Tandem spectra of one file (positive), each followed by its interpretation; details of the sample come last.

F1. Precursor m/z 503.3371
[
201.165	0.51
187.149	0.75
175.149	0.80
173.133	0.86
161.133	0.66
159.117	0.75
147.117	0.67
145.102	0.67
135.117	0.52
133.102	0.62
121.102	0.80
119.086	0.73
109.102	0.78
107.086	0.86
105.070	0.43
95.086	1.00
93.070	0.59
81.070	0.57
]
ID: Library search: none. No formula scored well. By mass alone: 173.133 C13H17+, 159.117 C12H15+, 109.102 C8H13+, 107.086 C8H11+, 95.086 C7H11+. Retention 4.5 min.

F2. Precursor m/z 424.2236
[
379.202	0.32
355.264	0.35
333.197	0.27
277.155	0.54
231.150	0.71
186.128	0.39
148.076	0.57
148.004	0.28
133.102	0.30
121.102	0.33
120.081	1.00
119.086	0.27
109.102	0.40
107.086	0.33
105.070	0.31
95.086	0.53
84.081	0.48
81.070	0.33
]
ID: Likely formula C24H29N3O4 ([M+H]+, ion C24H30N3O4+). Class: Carboxylic acids and derivatives. This scan alone may not settle the call. Retention 4.5 min.

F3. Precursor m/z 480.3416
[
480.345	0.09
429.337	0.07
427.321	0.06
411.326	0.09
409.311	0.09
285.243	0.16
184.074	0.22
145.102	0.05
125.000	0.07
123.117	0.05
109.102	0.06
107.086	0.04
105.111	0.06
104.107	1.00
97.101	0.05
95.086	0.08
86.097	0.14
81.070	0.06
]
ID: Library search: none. No formula scored well. By mass alone: 109.102 C8H13+, 104.107 C5H14NO+, 95.086 C7H11+, 86.097 C5H12N+, 81.070 C6H9+. Often a marker: 104.107 (choline); isomers are possible. Retention 5.0 min.

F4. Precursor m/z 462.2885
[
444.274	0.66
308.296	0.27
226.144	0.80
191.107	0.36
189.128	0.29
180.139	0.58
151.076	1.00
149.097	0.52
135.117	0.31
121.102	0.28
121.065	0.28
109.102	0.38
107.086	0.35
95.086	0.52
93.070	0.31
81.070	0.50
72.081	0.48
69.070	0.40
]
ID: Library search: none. No formula scored well. By mass alone: 149.097 C10H13O+, 95.086 C7H11+, 81.070 C6H9+, 72.081 C4H10N+, 69.070 C5H9+. Retention 5.1 min.

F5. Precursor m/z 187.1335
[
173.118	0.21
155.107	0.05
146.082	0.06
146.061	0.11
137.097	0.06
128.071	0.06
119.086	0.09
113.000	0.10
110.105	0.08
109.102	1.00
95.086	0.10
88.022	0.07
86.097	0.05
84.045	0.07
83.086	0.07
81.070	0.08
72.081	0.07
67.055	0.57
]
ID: Peaks explained: 109.102 C8H13+, 67.055 C5H7+. Likely formula C10H18O3 ([M+H]+, ion C10H19O3+). Retention 5.2 min.
Candidates for C10H18O3 [M+H]+, with the chance of each: 0.23 Methyl 9-oxononanoate, COC(=O)CCCCCCCC=O | 0.77 something else

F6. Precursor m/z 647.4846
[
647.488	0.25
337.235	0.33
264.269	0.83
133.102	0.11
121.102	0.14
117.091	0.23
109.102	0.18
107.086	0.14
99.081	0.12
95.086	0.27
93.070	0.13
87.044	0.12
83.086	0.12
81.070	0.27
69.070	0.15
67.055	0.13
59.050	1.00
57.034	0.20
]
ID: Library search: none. Tentative formulas, best first: C34H67N2O9+ (score 0.58, explains 100%). By mass alone: 117.091 C6H13O2+, 95.086 C7H11+, 81.070 C6H9+, 59.050 C3H7O+, 57.034 C3H5O+. Retention 5.8 min.

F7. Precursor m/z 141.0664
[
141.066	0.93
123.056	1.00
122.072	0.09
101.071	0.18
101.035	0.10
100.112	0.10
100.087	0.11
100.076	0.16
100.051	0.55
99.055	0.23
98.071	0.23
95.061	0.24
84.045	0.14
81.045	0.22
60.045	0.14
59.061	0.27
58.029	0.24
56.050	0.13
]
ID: Assigned ions: 123.056 C6H7N2O+, 59.061 C2H7N2+. Likely formula C6H8N2O2 ([M+H]+, ion C6H9N2O2+). Retention 5.9 min.
Candidates for C6H8N2O2 [M+H]+, with the chance of each: 0.11 imidazole propionate, O=C(O)CCc1c[nH]cn1 | 0.89 something else

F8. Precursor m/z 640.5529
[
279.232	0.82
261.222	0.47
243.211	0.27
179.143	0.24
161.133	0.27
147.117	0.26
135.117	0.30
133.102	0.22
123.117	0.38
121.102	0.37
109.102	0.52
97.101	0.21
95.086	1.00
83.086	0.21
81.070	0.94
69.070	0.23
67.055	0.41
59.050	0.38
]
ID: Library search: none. Tentative formulas, best first: C38H74NO6+ (score 0.75, explains 100%). By mass alone: 123.117 C9H15+, 109.102 C8H13+, 95.086 C7H11+, 81.070 C6H9+, 67.055 C5H7+. Retention 6.1 min.

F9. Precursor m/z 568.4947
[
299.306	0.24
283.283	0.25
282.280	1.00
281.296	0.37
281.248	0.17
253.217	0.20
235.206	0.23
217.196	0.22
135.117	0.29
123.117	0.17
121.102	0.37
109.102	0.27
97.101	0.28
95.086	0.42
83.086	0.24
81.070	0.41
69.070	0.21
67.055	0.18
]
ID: Assigned ions: 282.280 C18H36NO+, 135.117 C10H15+, 95.086 C7H11+, 81.070 C6H9+. Best ion formula, uncertain: C34H66NO5+. Retention 6.5 min.

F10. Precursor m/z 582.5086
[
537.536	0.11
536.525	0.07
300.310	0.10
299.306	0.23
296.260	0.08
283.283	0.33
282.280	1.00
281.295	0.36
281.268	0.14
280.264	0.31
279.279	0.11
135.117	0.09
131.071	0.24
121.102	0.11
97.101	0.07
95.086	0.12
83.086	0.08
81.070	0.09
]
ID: Assigned ions: 282.280 C18H36NO+, 280.264 C18H34NO+, 131.071 C6H11O3+, 95.086 C7H11+. Best ion formula, uncertain: C35H68NO5+. Retention 6.5 min.

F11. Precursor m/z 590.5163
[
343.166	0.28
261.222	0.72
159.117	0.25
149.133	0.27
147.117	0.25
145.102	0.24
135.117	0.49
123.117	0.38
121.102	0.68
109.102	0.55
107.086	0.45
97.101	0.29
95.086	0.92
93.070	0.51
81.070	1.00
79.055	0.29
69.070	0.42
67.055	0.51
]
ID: Likely formula C37H64O4 ([M+NH4]+, ion C37H68NO4+). Retention 7.6 min.

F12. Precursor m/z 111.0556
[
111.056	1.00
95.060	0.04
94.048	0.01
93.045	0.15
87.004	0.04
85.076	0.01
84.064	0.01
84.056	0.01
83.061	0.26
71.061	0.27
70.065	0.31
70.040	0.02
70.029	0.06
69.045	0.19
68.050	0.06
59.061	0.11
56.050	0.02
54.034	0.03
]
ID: Assigned ions: 93.045 C5H5N2+, 83.061 C4H7N2+, 70.029 C3H4NO+, 69.045 C3H5N2+, 68.050 C4H6N+, 54.034 C3H4N+. Likely formula C5H6N2O ([M+H]+, ion C5H7N2O+). Retention 7.7 min.

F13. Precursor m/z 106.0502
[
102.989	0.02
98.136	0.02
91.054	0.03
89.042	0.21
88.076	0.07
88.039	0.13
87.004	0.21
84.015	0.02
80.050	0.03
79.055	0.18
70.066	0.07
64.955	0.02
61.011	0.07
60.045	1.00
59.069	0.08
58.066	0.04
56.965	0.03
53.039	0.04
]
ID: Main product ions: 88.039 C3H6NO2+, 60.045 C2H6NO+. [M+H]+ of C3H7NO3, probably SERINE, NC(CO)C(=O)O. Class: Carboxylic acids and derivatives. Retention 8.2 min.
Candidates for C3H7NO3 [M+H]+, with the chance of each: 0.84 SERINE, NC(CO)C(=O)O | 0.16 something else

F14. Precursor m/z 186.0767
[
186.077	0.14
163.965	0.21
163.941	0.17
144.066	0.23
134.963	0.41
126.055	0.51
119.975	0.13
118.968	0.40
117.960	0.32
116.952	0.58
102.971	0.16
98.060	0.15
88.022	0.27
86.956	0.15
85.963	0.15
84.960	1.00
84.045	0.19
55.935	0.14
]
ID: Ion formula C8H12NO4+; adduct and structure open. Another ion of the same compound would help confirm this. Some main peaks are unassigned, so the spectrum may be mixed. Retention 8.2 min.

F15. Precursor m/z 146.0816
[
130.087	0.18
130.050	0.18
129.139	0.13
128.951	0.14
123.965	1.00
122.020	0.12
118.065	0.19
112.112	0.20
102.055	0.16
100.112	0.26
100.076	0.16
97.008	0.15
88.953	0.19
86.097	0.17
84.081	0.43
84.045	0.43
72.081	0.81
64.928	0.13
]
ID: Fragments: 130.050 C5H8NO3+, 102.055 C4H8NO2+, 100.076 C5H10NO+, 84.081 C5H10N+, 84.045 C4H6NO+, 72.081 C4H10N+. Likely formula C6H11NO3 ([M+H]+, ion C6H12NO3+). Retention 8.5 min.

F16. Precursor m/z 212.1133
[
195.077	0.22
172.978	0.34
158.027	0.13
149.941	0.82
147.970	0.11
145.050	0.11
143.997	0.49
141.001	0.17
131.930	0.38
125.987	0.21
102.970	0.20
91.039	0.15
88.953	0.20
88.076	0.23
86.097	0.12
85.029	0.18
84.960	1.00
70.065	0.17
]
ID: Best ion formula, uncertain: C7H18NO6+. The call may need more than this one scan. Some main peaks are unassigned, so the spectrum may be mixed. Retention 8.5 min.

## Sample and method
Organism: Mus musculus
Mass spectrometer: Q-Exactive
This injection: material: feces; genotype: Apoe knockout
Study: ApoEKO IHC mousegut
Repository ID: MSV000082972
